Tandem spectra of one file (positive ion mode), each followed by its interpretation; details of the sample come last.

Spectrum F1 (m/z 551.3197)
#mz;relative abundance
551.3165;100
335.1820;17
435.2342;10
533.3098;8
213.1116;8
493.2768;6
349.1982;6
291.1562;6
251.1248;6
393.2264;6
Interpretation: Neutral losses: H2O to 533.3098. No formula scored well. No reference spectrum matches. RT = 4.8 min

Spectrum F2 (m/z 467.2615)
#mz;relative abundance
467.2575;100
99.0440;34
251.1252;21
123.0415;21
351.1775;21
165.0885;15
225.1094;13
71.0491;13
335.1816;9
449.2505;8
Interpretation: Neutral losses: H2O to 449.2505. Ranked ion formulas (unconfirmed): C23H40NaO8+ 0.54. The first would be C23H40O8 as [M+Na]+. Under C23H40NaO8+: main product ions: 449.2505 C23H38NaO7+, 351.1775 C17H28NaO6+, 335.1816 C17H28NaO5+, 251.1252 C12H20NaO4+, 225.1094 C10H18NaO4+, 165.0885 C8H14NaO2+, 123.0415 C5H8NaO2+, 99.0440 C5H7O2+, 71.0491 C4H7O+. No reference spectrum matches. RT = 4.7 min

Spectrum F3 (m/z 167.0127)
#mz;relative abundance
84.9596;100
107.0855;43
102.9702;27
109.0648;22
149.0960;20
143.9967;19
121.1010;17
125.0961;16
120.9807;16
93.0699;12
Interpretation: Reads as inorganic or metal-containing ion. A better scan would help confirm this. RT = 4.9 min

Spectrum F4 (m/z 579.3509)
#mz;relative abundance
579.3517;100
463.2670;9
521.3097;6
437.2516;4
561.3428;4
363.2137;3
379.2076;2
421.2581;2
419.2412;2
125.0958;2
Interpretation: Small ions: 125.0958 C8H13O+. Ranked ion formulas (unconfirmed): C30H52NaO9+ 0.46. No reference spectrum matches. RT = 4.9 min

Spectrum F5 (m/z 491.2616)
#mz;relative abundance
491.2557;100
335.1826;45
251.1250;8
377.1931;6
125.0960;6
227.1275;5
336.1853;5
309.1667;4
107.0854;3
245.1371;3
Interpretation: Small ions: 125.0960 C8H13O+, 107.0854 C8H11+. Ranked ion formulas (unconfirmed): C25H40NaO8+ 0.13. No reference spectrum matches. RT = 4.9 min

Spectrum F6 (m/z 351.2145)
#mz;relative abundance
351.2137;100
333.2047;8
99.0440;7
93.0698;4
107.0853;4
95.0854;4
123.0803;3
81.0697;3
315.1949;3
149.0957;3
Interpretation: Neutral losses: H2O to 333.2047. Small ions: 149.0957 C10H13O+, 123.0803 C8H11O+, 107.0853 C8H11+, 99.0440 C5H7O2+, 95.0854 C7H11+, 93.0698 C7H9+, 81.0697 C6H9+. No formula scored well. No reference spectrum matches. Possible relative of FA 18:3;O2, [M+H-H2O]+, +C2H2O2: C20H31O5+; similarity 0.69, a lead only. RT = 4.8 min

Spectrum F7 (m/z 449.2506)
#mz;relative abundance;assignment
449.2523;100;C23H38NaO7+ precursor
333.1668;20;C17H26NaO5+ (loss of C6H12O2)
245.1380;10;C12H21O5+
227.1275;10;C12H19O4+
391.2086;7;C20H32NaO6+ (loss of C3H6O)
189.1119;6;C9H17O4+
125.0960;6;C8H13O+
431.2430;4;
415.2319;3;
99.0440;3;C5H7O2+
Interpretation: Ion formula probably C23H38NaO7+. A better scan would help confirm this. RT = 4.7 min

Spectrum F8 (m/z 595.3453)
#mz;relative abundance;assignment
595.3455;100;C30H52NaO10+ precursor
89.0596;26;C4H9O2+
479.2603;17;C24H40NaO8+ (loss of C6H12O2)
379.2090;17;C19H32NaO6+
167.0700;13;C9H11O3+
133.0858;12;C6H13O3+
537.3026;10;C27H46NaO9+ (loss of C3H6O)
437.2513;8;
453.2452;7;C22H38NaO8+ (loss of C8H14O2)
73.0283;7;C3H5O2+
Interpretation: Likely formula C30H52O10 ([M+Na]+, ion C30H52NaO10+). A better scan would help confirm this. RT = 4.8 min

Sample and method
Source given for the study: built environment
MS platform: Q Exactive
Method: C18 positive ESI Q Exactive Plus
Surface location: building_door_handle
Setting: research building
Extract: 50% ethanol
Material: metal surface swab
Title: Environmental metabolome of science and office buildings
